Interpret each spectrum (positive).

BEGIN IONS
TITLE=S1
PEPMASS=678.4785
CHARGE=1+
291.2310 69 C19H31O2+
247.2048 46 C17H27O+
209.1165 8 C12H17O3+
177.1115 21 C8H17O4+
165.0904 22 C10H13O2+
149.0956 10 C10H13O+
147.0799 15 C10H11O+
133.0855 100 C6H13O3+
121.0644 19 C8H9O+
103.0388 13 C4H7O3+
END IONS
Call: Tentatively CCCCCCCCCc1ccc(OCCOCCOCCOCCOCCOCCOCCOCCOCCOCCO)cc1 or a related isomer (C35H64O11, [M+NH4]+). Likely class: Phenol ethers. Confidence 0.53. RT 16.1 min.
Structure candidates for C35H64O11 [M+NH4]+, most likely first: 0.22 CCCCCCCCCc1ccc(OCCOCCOCCOCCOCCOCCOCCOCCOCCOCCO)cc1; 0.06 CC(C)CC(C)CC(C)c1ccc(OCCOCCOCCOCCOCCOCCOCCOCCOCCOCCO)cc1; 0.06 CCC(C)CCC(CC)c1ccc(OCCOCCOCCOCCOCCOCCOCCOCCOCCOCCO)cc1; 0.04 CCCCCCC(C)(C)c1ccc(OCCOCCOCCOCCOCCOCCOCCOCCOCCOCCO)cc1; 0.03 CC(C)CCCCCCc1ccc(OCCOCCOCCOCCOCCOCCOCCOCCOCCOCCO)cc1; 0.59 other

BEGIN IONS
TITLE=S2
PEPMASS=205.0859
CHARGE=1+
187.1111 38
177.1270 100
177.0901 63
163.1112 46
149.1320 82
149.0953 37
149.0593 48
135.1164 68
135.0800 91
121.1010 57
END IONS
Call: Ion formula C12H13O3+; adduct and structure open. RT 15.2 min.

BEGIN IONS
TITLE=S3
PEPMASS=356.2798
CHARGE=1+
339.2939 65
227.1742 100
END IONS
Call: Ion formula probably C20H38NO4+. This scan alone may not settle the call. Much of the strong signal is not assigned to this ion. RT 14.9 min.

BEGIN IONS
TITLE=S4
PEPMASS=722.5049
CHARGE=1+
291.2312 73 C19H31O2+
247.2050 50 C17H27O+
177.1116 22 C8H17O4+
165.0906 20 C10H13O2+
149.0957 8 C10H13O+
147.0801 16 C10H11O+
133.0856 100 C6H13O3+
131.0700 9 C6H11O3+
121.0645 19 C8H9O+
103.0388 8 C4H7O3+
END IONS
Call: Tentatively CCCCCCCCCc1ccc(OCCOCCOCCOCCOCCOCCOCCOCCOCCOCCOCCO)cc1 or a related isomer (C37H68O12, [M+NH4]+). Confidence 0.53. RT 15.8 min.
Structure candidates for C37H68O12 [M+NH4]+, most likely first: 0.28 CCCCCCCCCc1ccc(OCCOCCOCCOCCOCCOCCOCCOCCOCCOCCOCCO)cc1; 0.05 CCCCCCC(C)(C)c1ccc(OCCOCCOCCOCCOCCOCCOCCOCCOCCOCCOCCO)cc1; 0.05 CCC(C)CCC(CC)c1ccc(OCCOCCOCCOCCOCCOCCOCCOCCOCCOCCOCCO)cc1; 0.04 CCCCCC(C)(CC)c1ccc(OCCOCCOCCOCCOCCOCCOCCOCCOCCOCCOCCO)cc1; 0.58 other

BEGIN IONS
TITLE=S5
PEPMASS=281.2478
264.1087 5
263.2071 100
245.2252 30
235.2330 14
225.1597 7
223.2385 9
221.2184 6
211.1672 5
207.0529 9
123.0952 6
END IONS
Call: Ion formula C18H33O2+; adduct and structure open. This scan alone may not settle the call. Much of the strong signal is not assigned to this ion. RT 15.6 min.

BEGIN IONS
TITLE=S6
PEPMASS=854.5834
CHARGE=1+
291.2308 51 C19H31O2+
247.2047 100 C17H27O+
177.1122 12 C8H17O4+
165.0907 14 C10H13O2+
163.1106 12 C11H15O+
149.0955 20 C10H13O+
147.0799 34 C10H11O+
135.0802 17 C9H11O+
133.0855 90 C6H13O3+
121.0644 40 C8H9O+
END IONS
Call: Tentatively CCCCCCCCCc1ccc(OCCOCCOCCOCCOCCOCCOCCOCCOCCOCCOCCOCCOCCOCCO)cc1 or a related isomer (C43H80O15, [M+NH4]+). Likely class: Phenol ethers. Confidence 0.51. RT 15.3 min.
Structure candidates for C43H80O15 [M+NH4]+, most likely first: 0.15 CCCCCCCCCc1ccc(OCCOCCOCCOCCOCCOCCOCCOCCOCCOCCOCCOCCOCCOCCO)cc1; 0.04 CCC(C)CCC(CC)c1ccc(OCCOCCOCCOCCOCCOCCOCCOCCOCCOCCOCCOCCOCCOCCO)cc1; 0.03 CCCCCCC(C)(C)c1ccc(OCCOCCOCCOCCOCCOCCOCCOCCOCCOCCOCCOCCOCCOCCO)cc1; 0.78 other

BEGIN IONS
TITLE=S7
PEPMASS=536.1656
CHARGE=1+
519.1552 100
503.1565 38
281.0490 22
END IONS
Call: Reads as siloxane background ion. This scan alone may not settle the call. Confidence 0.93. RT 15.7 min.

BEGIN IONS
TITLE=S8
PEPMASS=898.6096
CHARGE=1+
291.2308 48 C19H31O2+
247.2047 100 C17H27O+
177.1120 11 C8H17O4+
165.0904 13 C10H13O2+
163.1109 13 C11H15O+
149.0954 18 C10H13O+
147.0798 31 C10H11O+
135.0800 13 C9H11O+
133.0855 95 C6H13O3+
121.0643 42 C8H9O+
END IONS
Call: Tentatively CCCCCCCCCc1ccc(OCCOCCOCCOCCOCCOCCOCCOCCOCCOCCOCCOCCOCCOCCOCCO)cc1 or a related isomer (C45H84O16, [M+NH4]+). Confidence 0.51. RT 14.9 min.
Structure candidates for C45H84O16 [M+NH4]+, most likely first: 0.16 CCCCCCCCCc1ccc(OCCOCCOCCOCCOCCOCCOCCOCCOCCOCCOCCOCCOCCOCCOCCO)cc1; 0.04 CCCCCC(C)(CC)c1ccc(OCCOCCOCCOCCOCCOCCOCCOCCOCCOCCOCCOCCOCCOCCOCCO)cc1; 0.80 other

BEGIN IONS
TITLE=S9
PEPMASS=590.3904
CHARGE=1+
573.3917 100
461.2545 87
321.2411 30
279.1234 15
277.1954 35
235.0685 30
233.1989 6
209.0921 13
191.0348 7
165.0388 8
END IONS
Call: Ion formula C30H56NO10+; adduct and structure open. This scan alone may not settle the call. RT 15.7 min.

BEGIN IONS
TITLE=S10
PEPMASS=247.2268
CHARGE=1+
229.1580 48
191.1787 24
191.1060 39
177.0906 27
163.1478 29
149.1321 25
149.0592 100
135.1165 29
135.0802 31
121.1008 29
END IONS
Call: Unassigned. RT 15.5 min.

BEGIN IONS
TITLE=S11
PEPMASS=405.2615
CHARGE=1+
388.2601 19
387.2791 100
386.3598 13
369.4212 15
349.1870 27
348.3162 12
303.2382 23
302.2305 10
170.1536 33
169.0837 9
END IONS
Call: Ion formula probably C22H38NaO5+. This ion alone may not settle the call. RT 14.7 min.

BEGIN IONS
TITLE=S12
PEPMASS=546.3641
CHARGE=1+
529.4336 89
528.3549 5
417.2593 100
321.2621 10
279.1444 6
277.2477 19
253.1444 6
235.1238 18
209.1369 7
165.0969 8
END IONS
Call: Ion formula C28H52NO9+; adduct and structure open. This scan alone may not settle the call. Much of the strong signal is not assigned to this ion. RT 15.9 min.

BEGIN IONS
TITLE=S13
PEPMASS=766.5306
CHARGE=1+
291.2310 64 C19H31O2+
247.2048 47 C17H27O+
177.1115 19 C8H17O4+
165.0904 16 C10H13O2+
149.0956 8 C10H13O+
147.0800 16 C10H11O+
133.0856 100 C6H13O3+
131.0698 10 C6H11O3+
121.0645 17 C8H9O+
103.0387 10 C4H7O3+
END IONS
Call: Tentatively CCCCCCCCCc1ccc(OCCOCCOCCOCCOCCOCCOCCOCCOCCOCCOCCOCCO)cc1 or a related isomer (C39H72O13, [M+NH4]+). Likely class: Phenol ethers. Confidence 0.53. RT 15.7 min.
Structure candidates for C39H72O13 [M+NH4]+, most likely first: 0.25 CCCCCCCCCc1ccc(OCCOCCOCCOCCOCCOCCOCCOCCOCCOCCOCCOCCO)cc1; 0.04 CCC(C)CCC(CC)c1ccc(OCCOCCOCCOCCOCCOCCOCCOCCOCCOCCOCCOCCO)cc1; 0.03 CCCCCCC(C)(C)c1ccc(OCCOCCOCCOCCOCCOCCOCCOCCOCCOCCOCCOCCO)cc1; 0.68 other

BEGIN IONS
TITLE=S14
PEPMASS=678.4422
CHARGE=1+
661.4520 100
549.3425 32 C31H49O8+
367.1701 5 C26H23O2+
323.1355 9
321.2285 25
279.1687 15
277.1878 39
235.0608 31 C12H11O5+
233.1888 6 C16H25O+
191.0255 7
END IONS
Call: Ion formula C34H64NO12+; adduct and structure open. This scan alone may not settle the call. Confidence 0.97. RT 15.0 min.

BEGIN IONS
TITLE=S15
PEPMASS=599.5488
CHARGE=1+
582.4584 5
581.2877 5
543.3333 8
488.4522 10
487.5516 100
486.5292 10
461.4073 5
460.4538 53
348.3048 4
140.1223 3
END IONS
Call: Ion formula C35H67N8+; adduct and structure open. This scan alone may not settle the call. RT 15.6 min.

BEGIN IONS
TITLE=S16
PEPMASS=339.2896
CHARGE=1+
321.2782 82 C21H37O2+ loss of H2O
303.2677 19 C21H35O+ loss of 2 H2O
217.1219 100
191.1791 17 C14H23+
189.0907 33
151.1478 38 C11H19+
149.1322 23 C11H17+
123.1167 31 C9H15+
109.1011 56 C8H13+
95.0855 22 C7H11+
END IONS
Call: Ion formula C21H39O3+; adduct and structure open. Confidence 0.99. RT 15.4 min.

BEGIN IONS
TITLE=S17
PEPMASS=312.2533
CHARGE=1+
299.2574 62
281.2468 32
270.2782 99
263.2361 26
253.2518 35 C17H33O+ loss of CHNO2
183.1010 100 C10H15O3+
121.0645 25 C8H9O+
111.1164 27 C8H15+
109.1008 26 C8H13+
97.1010 26 C7H13+
END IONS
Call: Ion formula probably C18H34NO3+. This scan alone may not settle the call. Confidence 0.72. RT 15.3 min.

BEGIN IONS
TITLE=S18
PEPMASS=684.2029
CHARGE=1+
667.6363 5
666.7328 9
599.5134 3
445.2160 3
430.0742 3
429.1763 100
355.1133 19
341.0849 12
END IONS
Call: Reads as siloxane background ion. This scan alone may not settle the call. Confidence 0.93. RT 15.8 min.

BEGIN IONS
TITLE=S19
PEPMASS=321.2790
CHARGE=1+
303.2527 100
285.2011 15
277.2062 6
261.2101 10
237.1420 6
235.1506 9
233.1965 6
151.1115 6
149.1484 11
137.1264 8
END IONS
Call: Ion formula C21H37O2+; adduct and structure open. This scan alone may not settle the call. Much of the strong signal is not assigned to this ion. RT 15.4 min.

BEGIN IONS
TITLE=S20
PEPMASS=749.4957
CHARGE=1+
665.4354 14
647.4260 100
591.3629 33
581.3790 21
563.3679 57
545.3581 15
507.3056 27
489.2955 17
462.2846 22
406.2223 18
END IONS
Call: Tentative formulas, best first: C41H69N2O10+ (score 0.15, explains 100%). RT 15.9 min.

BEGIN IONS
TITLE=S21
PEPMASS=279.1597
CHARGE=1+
261.2206 6
149.0229 100 C8H5O3+
137.0957 4
121.1007 4 C9H13+
109.1010 5 C8H13+
END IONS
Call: C16H23O4+; most likely C16H22O4 as [M+H]+. No structure assigned. Likely class: Benzene and substituted derivatives. Confidence 0.95. RT 15.0 min.
Structure candidates for C16H22O4 [M+H]+, most likely first: 0.30 Dibutyl phthalate, CCCCOC(=O)c1ccccc1C(=O)OCCCC; 0.07 Diisobutyl phthalate, CC(C)COC(=O)c1ccccc1C(=O)OCC(C)C; 0.05 MEHP, CCCCC(CC)COC(=O)c1ccccc1C(=O)O; 0.58 other

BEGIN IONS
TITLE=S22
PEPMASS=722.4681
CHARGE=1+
277.2156 31 C18H29O2+
235.1169 5 C10H19O6+
233.1893 22 C16H25O+
209.1166 3
165.0905 10 C10H13O2+
147.0801 7 C10H11O+
147.0648 11 C6H11O4+
133.0856 8 C6H13O3+
121.0645 8 C8H9O+
103.0388 100 C4H7O3+
END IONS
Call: Tentatively CCCCCCCCc1ccc(OCCOCCOCCOCCOCCOCCOCCOCCOCCOCCOCC(=O)O)cc1 or a related isomer (C36H64O13, [M+NH4]+). Confidence 0.51. RT 14.7 min.
Structure candidates for C36H64O13 [M+NH4]+, most likely first: 0.30 CC(C)(C)CC(C)(C)c1ccc(OCCOCCOCCOCCOCCOCCOCCOCCOCCOCCOCC(=O)O)cc1; 0.14 CCCCCCCCc1ccc(OCCOCCOCCOCCOCCOCCOCCOCCOCCOCCOCC(=O)O)cc1; 0.56 other

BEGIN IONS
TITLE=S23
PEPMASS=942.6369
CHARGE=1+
291.2312 63 C19H31O2+
247.2049 67 C17H27O+
177.1117 16 C8H17O4+
165.0906 14 C10H13O2+
163.1116 8 C11H15O+
149.0957 11 C10H13O+
147.0799 15 C10H11O+
133.0856 100 C6H13O3+
131.0699 12 C6H11O3+
121.0646 19 C8H9O+
END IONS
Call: Tentatively CCCCCCCCCc1ccc(OCCOCCOCCOCCOCCOCCOCCOCCOCCOCCOCCOCCOCCOCCOCCOCCO)cc1 or a related isomer (C47H88O17, [M+NH4]+). Confidence 0.51. RT 14.8 min.
Structure candidates for C47H88O17 [M+NH4]+, most likely first: 0.19 CCCCCCCCCc1ccc(OCCOCCOCCOCCOCCOCCOCCOCCOCCOCCOCCOCCOCCOCCOCCOCCO)cc1; 0.05 CCCCCC(C)(CC)c1ccc(OCCOCCOCCOCCOCCOCCOCCOCCOCCOCCOCCOCCOCCOCCOCCOCCO)cc1; 0.04 CCCCCCC(C)(C)c1ccc(OCCOCCOCCOCCOCCOCCOCCOCCOCCOCCOCCOCCOCCOCCOCCOCCO)cc1; 0.03 CCCC(C)(CC(C)C)c1ccc(OCCOCCOCCOCCOCCOCCOCCOCCOCCOCCOCCOCCOCCOCCOCCOCCO)cc1; 0.69 other

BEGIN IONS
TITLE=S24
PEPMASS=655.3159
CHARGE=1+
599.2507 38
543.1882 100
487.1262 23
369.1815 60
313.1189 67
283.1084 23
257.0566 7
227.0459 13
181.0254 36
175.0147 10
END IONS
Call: Tentative formulas, best first: C40H44N2NaO5+ (score 0.22, explains 92%). Losses from the precursor: C4H8 to 599.2507. RT 16.0 min.

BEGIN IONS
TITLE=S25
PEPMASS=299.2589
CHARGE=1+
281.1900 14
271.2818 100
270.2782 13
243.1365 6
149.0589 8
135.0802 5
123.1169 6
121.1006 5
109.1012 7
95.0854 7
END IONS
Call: Ion formula probably C18H35O3+. This scan alone may not settle the call. RT 15.1 min.

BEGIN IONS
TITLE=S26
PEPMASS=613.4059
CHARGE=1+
538.4281 21
481.4279 100
416.2628 29 C21H38NO7+
399.2834 47 C21H39N2O5+
358.0775 16
357.0843 18
356.0976 16
298.1912 73 C20H26O2+•
216.0515 19 C11H8N2O3+•
198.1389 11 C15H18+•
END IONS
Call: C32H57N2O9+; most likely C32H56N2O9 as [M+H]+. No structure assigned. This scan alone may not settle the call. Confidence 0.72. RT 15.0 min.

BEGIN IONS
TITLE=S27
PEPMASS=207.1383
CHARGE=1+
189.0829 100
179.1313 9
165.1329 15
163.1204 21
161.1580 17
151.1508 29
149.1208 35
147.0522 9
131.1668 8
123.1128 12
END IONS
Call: Ion formula probably C13H19O2+. This scan alone may not settle the call. Much of the strong signal is not assigned to this ion. RT 15.1 min.

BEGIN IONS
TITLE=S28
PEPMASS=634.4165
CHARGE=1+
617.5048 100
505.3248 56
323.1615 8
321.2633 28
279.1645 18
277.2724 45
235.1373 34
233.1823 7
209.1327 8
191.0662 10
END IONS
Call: Ion formula C32H60NO11+; adduct and structure open. This scan alone may not settle the call. Much of the strong signal is not assigned to this ion. RT 15.3 min.

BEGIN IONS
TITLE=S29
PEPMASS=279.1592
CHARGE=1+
261.2206 8
181.1213 3
149.1324 3
149.0229 100 C8H5O3+
137.0956 4 C9H13O+
135.1165 3
135.0802 3
123.1166 5 C9H15+
121.1009 3
109.1010 6 C8H13+
END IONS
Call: C16H23O4+; most likely C16H22O4 as [M+H]+. No structure assigned. Likely class: Benzene and substituted derivatives. Confidence 0.93. RT 16.1 min.
Structure candidates for C16H22O4 [M+H]+, most likely first: 0.30 Dibutyl phthalate, CCCCOC(=O)c1ccccc1C(=O)OCCCC; 0.07 Diisobutyl phthalate, CC(C)COC(=O)c1ccccc1C(=O)OCC(C)C; 0.05 MEHP, CCCCC(CC)COC(=O)c1ccccc1C(=O)O; 0.58 other

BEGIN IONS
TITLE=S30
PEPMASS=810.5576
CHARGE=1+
291.2309 62 C19H31O2+
247.2048 49 C17H27O+
207.9973 13
177.1115 19 C8H17O4+
165.0903 13 C10H13O2+
149.0955 8 C10H13O+
147.0799 15 C10H11O+
133.0855 100 C6H13O3+
131.0699 10 C6H11O3+
121.0644 15 C8H9O+
END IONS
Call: Tentatively CCCCCCCCCc1ccc(OCCOCCOCCOCCOCCOCCOCCOCCOCCOCCOCCOCCOCCO)cc1 or a related isomer (C41H76O14, [M+NH4]+). Likely class: Phenol ethers. Confidence 0.53. RT 15.3 min.
Structure candidates for C41H76O14 [M+NH4]+, most likely first: 0.28 CCCCCCCCCc1ccc(OCCOCCOCCOCCOCCOCCOCCOCCOCCOCCOCCOCCOCCO)cc1; 0.06 CCC(C)CCC(CC)c1ccc(OCCOCCOCCOCCOCCOCCOCCOCCOCCOCCOCCOCCOCCO)cc1; 0.05 CCCCCCC(C)(C)c1ccc(OCCOCCOCCOCCOCCOCCOCCOCCOCCOCCOCCOCCOCCO)cc1; 0.04 CCCCCC(C)(CC)c1ccc(OCCOCCOCCOCCOCCOCCOCCOCCOCCOCCOCCOCCOCCO)cc1; 0.57 other

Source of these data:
Species: Homo sapiens
Acquired on: LTQ Orbitrap Velos
Treatment: icMERS-CoV infection
Time: 48 h
Method: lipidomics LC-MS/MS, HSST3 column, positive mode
Material: primary lung fibroblasts
Data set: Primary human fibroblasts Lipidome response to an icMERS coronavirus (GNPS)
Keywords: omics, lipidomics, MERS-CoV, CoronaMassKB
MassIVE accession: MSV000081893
